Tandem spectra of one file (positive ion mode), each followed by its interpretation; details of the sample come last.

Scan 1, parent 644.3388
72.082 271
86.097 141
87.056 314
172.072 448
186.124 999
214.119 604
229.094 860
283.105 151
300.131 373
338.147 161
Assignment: Ion C26H46N9O10+, likely [M+H]+ of C26H45N9O10; structure open. Likely class: Carboxylic acids and derivatives. (p = 0.87). It comes off at 563 s.
Peak formulas, by exact mass: 72.082: C4H10N+; 86.097: C5H12N+; 87.056: C3H7N2O+; 172.072: C6H10N3O3+; 186.124: C8H16N3O2+; 214.119: C9H16N3O3+

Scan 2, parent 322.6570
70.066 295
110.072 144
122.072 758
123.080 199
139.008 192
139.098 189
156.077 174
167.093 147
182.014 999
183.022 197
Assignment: Fragments with one fitting formula: 122.072 C6H8N3+, 110.072 C5H8N3+, 70.066 C4H8N+. Often a marker: 70.066 (proline immonium); isomers are possible. It comes off at 556 s.

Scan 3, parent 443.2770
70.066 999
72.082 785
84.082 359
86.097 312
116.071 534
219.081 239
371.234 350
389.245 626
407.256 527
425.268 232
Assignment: Candidate ion formulas, none certain: C22H39N2O7+, score 0.75. If right, neutral C22H38N2O7, [M+H]+. Under C22H39N2O7+: fragment formulas: 425.268 C22H37N2O6+, 407.256 C22H35N2O5+, 389.245 C22H33N2O4+, 371.234 C22H31N2O3+, 219.081 C16H11O+, 116.071 C5H10NO2+, 86.097 C5H12N+, 84.082 C5H10N+, 72.082 C4H10N+, 70.066 C4H8N+. Precursor loses H2O to 425.268, 2 H2O to 407.256, 3 H2O to 389.245. It comes off at 559 s.

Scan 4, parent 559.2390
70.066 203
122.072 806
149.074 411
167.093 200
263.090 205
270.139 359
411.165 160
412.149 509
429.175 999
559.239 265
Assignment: Ion C23H39N6O6S2+, likely [M+H]+ of C23H38N6O6S2; structure open. (p = 0.81). It comes off at 568 s.
Structure candidates for C23H38N6O6S2 [M+H]+, most likely first: 10% CC(=C(CCO)SSCCNC(=O)CCNC(=O)C(O)C(C)(C)CO)N(C=O)Cc1cnc(C)nc1N (in silico); 90% none of these
Peak formulas, by exact mass: 70.066: C4H8N+; 122.072: C6H8N3+; 167.093: C7H11N4O+; 412.149: C17H26N5O3S2+; 429.175: C17H29N6O3S2+; 559.239: C23H39N6O6S2+ precursor

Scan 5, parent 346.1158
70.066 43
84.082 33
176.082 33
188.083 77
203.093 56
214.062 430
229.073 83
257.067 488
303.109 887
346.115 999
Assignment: No confident match or formula. It comes off at 559 s.

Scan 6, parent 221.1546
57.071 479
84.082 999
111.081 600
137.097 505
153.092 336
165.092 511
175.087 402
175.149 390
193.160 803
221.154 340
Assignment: The ion at 111.081 would be the monomer if this is a proton-bound dimer. Precursor loses CO to 193.160, CH2O2 to 175.149, C4H8 to 165.092, C5H8 to 153.092. Fragments with one fitting formula: 111.081 C7H11O+, 84.082 C5H10N+, 57.071 C4H9+. Often a marker: 84.082 (lysine or pipecolate immonium); isomers are possible. It comes off at 559 s.

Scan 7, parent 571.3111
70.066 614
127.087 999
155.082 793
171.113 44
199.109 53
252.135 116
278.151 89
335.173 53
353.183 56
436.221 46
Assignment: Ion C25H43N6O9+, likely [M+H]+ of C25H42N6O9; structure open. Likely class: Polypeptides. (p = 0.83). It comes off at 558 s.
Structure candidates for C25H42N6O9 [M+H]+, most likely first: 15% CC(C)C(NC(=O)C(NC(=O)C(NC(=O)C1CCCN1C(=O)C1CCCN1C(=O)CN)C(C)O)C(C)O)C(=O)O (in silico); 85% none of these
Peak formulas, by exact mass: 70.066: C4H8N+; 127.087: C6H11N2O+; 155.082: C7H11N2O2+; 171.113: C8H15N2O2+; 199.109: C9H15N2O3+; 252.135: C12H18N3O3+; 278.151: C14H20N3O3+; 436.221: C20H30N5O6+

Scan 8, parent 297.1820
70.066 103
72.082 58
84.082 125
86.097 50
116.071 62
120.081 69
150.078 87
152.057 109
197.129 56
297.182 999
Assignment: Tentative composition C15H25N2O4+. (p = 0.54). It comes off at 568 s.
Peak formulas, by exact mass: 70.066: C4H8N+; 72.082: C4H10N+; 84.082: C5H10N+; 86.097: C5H12N+; 116.071: C5H10NO2+; 120.081: C8H10N+; 197.129: C10H17N2O2+; 297.182: C15H25N2O4+ precursor

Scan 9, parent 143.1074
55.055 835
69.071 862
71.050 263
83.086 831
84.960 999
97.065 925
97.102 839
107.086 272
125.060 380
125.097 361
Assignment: Ion C8H15O2+, likely [M+H]+ of C8H14O2; structure open. (p = 0.84). It comes off at 556 s.
Peak formulas, by exact mass: 55.055: C4H7+ loss of C4H8O2; 69.071: C5H9+ loss of C3H6O2; 71.050: C4H7O+ loss of C4H8O; 83.086: C6H11+ loss of C2H4O2; 97.065: C6H9O+ loss of C2H6O; 97.102: C7H13+ loss of CH2O2; 107.086: C8H11+ loss of 2 H2O; 125.097: C8H13O+ loss of H2O

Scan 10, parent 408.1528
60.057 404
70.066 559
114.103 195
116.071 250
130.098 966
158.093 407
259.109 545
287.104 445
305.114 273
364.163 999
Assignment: Candidate ion formulas, none certain: C17H22N5O7+, score 0.23. Precursor loses CO2 to 364.163. Fragments with one fitting formula: 158.093 C6H12N3O2+, 130.098 C5H12N3O+, 116.071 C5H10NO2+, 114.103 C5H12N3+, 70.066 C4H8N+. Often a marker: 70.066 (proline immonium); isomers are possible. It comes off at 565 s.

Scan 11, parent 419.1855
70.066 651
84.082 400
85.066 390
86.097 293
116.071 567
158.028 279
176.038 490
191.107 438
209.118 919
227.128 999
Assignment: Candidate ion formulas, none certain: C18H31N2O7S+, score 0.20. Fragments with one fitting formula: 116.071 C5H10NO2+, 86.097 C5H12N+, 85.066 C5H9O+, 84.082 C5H10N+, 70.066 C4H8N+. Often a marker: 86.097 (leucine or isoleucine immonium), 84.082 (lysine or pipecolate immonium), 70.066 (proline immonium); isomers are possible. It comes off at 567 s.

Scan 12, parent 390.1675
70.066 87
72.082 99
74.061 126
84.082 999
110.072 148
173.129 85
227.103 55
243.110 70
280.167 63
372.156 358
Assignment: Tentative composition C19H24N3O6+. This scan alone may not settle the call. (p = 0.87). It comes off at 563 s.
Peak formulas, by exact mass: 70.066: C4H8N+; 72.082: C4H10N+; 74.061: C3H8NO+; 84.082: C5H10N+; 110.072: C5H8N3+; 173.129: C8H17N2O2+; 227.103: C10H15N2O4+; 372.156: C19H22N3O5+ loss of H2O

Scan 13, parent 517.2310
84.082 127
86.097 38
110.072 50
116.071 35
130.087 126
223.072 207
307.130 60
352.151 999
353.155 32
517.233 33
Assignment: Candidate ion formulas, none certain: C25H33N4O8+, score 0.09. Fragments with one fitting formula: 130.087 C6H12NO2+, 84.082 C5H10N+. It comes off at 567 s.

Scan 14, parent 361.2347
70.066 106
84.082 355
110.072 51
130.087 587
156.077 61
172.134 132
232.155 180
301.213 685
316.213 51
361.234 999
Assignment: Ion C17H33N2O6+, likely [M+H]+ of C17H32N2O6; structure open. (p = 0.77). It comes off at 563 s.
Peak formulas, by exact mass: 70.066: C4H8N+; 84.082: C5H10N+; 130.087: C6H12NO2+; 172.134: C9H18NO2+; 232.155: C11H22NO4+; 301.213: C15H29N2O4+ loss of C2H4O2; 316.213: C16H30NO5+ loss of CH3NO; 361.234: C17H33N2O6+ precursor

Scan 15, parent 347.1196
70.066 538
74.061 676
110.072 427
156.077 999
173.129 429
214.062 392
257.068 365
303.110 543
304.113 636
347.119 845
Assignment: Fragments with one fitting formula: 156.077 C6H10N3O2+, 110.072 C5H8N3+, 74.061 C3H8NO+, 70.066 C4H8N+. Often a marker: 110.072 (histidine immonium), 70.066 (proline immonium); isomers are possible. It comes off at 562 s.

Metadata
Source: Mus musculus
Acquired on: Q-Exactive
Study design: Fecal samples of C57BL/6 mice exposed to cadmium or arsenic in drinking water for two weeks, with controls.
Sample: material: feces; method: nanoLC Q-Exactive positive DDA; medium: drinking water; time: 2 weeks exposure; strain: C57BL/6
Title: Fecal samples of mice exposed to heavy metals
